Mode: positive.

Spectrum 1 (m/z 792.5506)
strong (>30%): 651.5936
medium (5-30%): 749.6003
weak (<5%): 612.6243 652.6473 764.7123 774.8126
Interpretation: Best ion formula, uncertain: C45H79NO8P+. RT = 4561 s

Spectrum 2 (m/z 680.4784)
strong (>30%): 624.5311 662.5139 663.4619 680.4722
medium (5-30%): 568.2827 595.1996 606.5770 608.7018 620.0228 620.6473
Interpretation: Best ion formula, uncertain: C42H67NO4P+. Another ion of the same compound would help confirm this. Much of the strong signal is not assigned to this ion. RT = 4575 s

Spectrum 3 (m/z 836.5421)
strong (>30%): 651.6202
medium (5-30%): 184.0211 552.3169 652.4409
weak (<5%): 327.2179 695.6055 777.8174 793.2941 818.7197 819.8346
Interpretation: Best ion formula, uncertain: C46H79NO10P+. This scan alone may not settle the call. RT = 4582 s

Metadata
Source: Mus musculus
Acquired on: LTQ Orbitrap Velos
Preparation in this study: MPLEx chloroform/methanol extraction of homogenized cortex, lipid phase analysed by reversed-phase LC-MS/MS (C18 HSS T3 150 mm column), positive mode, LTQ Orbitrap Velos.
Sample: strain: C57BL/6J; treatment: West Nile virus E218A mutant; time: 4 days; extract: MPLEx chloroform/methanol, lipid phase; method: LC-MS/MS lipidomics, positive mode, C18 150 mm; material: brain cortex
Dataset: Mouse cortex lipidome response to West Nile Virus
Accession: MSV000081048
